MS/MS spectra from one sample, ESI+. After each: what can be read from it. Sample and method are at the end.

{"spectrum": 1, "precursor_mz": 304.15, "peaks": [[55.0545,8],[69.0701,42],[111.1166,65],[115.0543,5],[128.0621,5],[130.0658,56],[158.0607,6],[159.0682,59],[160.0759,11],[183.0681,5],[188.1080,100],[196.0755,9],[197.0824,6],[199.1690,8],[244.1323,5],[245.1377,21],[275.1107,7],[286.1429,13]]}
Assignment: Low-mass fragments fit 111.1166 C8H15+, 69.0701 C5H9+, 55.0545 C4H7+. Elutes at 395 s.

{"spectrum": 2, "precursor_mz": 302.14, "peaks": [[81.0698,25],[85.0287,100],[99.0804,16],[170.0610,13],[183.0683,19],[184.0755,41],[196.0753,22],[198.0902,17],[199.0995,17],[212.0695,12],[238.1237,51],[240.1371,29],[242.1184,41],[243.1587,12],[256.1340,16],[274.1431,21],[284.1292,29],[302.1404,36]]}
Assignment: Low-mass fragments fit 99.0804 C6H11O+, 85.0287 C4H5O2+, 81.0698 C6H9+. Elutes at 433 s.

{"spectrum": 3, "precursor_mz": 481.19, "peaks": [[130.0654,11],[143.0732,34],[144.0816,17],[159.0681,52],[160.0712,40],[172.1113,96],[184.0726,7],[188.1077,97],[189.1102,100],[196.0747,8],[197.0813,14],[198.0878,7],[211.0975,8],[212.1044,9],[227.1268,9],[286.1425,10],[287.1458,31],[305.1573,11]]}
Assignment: Low-mass fragments fit 130.0654 C9H8N+. Elutes at 431 s.

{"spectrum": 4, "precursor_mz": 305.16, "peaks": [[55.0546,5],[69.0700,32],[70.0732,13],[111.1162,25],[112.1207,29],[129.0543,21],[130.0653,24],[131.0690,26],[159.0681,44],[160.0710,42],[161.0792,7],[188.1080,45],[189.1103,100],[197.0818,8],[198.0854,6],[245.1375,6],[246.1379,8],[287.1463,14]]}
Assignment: Low-mass fragments fit 130.0653 C9H8N+, 129.0543 C6H9O3+, 69.0700 C5H9+. Often a marker: 130.0653 (indole methylene); isomers are possible. Elutes at 405 s.

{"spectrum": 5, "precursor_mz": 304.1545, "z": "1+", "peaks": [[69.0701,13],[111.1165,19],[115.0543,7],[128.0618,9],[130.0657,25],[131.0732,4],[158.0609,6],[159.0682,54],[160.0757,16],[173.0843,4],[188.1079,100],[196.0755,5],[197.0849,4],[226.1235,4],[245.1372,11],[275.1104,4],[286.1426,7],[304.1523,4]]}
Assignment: Low-mass fragments fit 130.0657 C9H8N+, 115.0543 C9H7+, 111.1165 C8H15+, 69.0701 C5H9+. Often a marker: 130.0657 (indole methylene); isomers are possible. Elutes at 422 s.

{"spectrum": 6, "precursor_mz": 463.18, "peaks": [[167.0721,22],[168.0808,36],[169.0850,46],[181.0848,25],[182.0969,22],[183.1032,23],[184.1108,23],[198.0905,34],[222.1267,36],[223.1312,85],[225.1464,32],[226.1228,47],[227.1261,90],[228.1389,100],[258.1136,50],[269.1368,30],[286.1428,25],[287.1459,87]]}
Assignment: Unassigned. Elutes at 424 s.

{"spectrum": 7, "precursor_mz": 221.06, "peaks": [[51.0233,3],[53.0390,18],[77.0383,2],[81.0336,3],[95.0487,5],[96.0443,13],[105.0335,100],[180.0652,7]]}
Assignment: Low-mass fragments fit 96.0443 C5H6NO+, 53.0390 C4H5+. Elutes at 379 s.

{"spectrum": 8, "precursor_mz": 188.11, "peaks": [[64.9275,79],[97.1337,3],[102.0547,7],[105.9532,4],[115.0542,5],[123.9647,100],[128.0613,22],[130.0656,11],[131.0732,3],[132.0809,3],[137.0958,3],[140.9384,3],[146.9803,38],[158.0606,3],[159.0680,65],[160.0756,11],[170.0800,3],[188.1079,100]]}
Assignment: Unknown. Elutes at 423 s.

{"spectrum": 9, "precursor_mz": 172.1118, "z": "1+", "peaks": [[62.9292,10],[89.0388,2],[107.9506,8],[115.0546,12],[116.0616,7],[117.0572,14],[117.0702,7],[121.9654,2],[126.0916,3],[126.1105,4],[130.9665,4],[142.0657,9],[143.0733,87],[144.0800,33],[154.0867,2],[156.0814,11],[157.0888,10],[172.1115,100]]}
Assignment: Low-mass fragments fit 156.0814 C11H10N+, 142.0657 C10H8N+, 117.0702 C9H9+, 115.0546 C9H7+. Elutes at 419 s.

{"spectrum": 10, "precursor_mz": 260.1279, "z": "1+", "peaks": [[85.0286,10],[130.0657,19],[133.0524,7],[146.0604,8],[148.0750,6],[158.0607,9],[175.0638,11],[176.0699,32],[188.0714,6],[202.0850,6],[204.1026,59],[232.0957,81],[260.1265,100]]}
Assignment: Low-mass fragments fit 85.0286 C4H5O2+. Elutes at 407 s.

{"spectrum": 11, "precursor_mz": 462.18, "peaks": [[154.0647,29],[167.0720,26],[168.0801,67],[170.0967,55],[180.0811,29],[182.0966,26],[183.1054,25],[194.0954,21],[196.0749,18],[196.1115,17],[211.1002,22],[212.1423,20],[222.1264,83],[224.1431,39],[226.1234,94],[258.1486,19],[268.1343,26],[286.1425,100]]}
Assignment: Low-mass fragments fit 170.0967 C12H12N+. Elutes at 427 s.

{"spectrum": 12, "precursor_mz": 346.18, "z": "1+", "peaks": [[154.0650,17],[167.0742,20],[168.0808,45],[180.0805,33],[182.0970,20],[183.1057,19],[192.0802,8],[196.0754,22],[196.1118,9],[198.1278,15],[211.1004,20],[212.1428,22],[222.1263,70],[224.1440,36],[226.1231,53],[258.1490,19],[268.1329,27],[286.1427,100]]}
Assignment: Unassigned. Elutes at 420 s.

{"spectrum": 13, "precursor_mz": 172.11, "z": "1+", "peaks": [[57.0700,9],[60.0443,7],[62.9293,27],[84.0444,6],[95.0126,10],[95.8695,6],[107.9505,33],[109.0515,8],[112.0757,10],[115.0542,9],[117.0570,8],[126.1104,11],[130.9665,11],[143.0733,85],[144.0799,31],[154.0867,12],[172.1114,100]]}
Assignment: Low-mass fragments fit 112.0757 C6H10NO+, 84.0444 C4H6NO+, 57.0700 C4H9+. Elutes at 402 s.

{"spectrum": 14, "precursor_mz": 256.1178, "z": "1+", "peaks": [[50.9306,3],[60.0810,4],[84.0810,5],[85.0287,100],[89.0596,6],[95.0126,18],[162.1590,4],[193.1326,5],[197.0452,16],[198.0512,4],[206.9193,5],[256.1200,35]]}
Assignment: Low-mass fragments fit 95.0126 C5H3O2+, 89.0596 C4H9O2+, 85.0287 C4H5O2+, 84.0810 C5H10N+. Often a marker: 85.0287 (the acylcarnitine marker); isomers are possible. Elutes at 386 s.

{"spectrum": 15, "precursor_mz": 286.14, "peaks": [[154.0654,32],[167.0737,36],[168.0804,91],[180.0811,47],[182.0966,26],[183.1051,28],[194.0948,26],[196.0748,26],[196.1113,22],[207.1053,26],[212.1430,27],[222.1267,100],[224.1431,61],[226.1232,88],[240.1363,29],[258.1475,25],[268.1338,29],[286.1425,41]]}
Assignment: Unassigned. Elutes at 416 s.

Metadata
Organism or sample type: Homo sapiens
MS platform: Q Exactive
Sample: clinical group: resistant hypertension patients; smoking: NonSmoker; extract: chloroform/methanol/water (1:3:1); material: urine; method: pHILIC, Q Exactive, positive mode MS/MS
Project: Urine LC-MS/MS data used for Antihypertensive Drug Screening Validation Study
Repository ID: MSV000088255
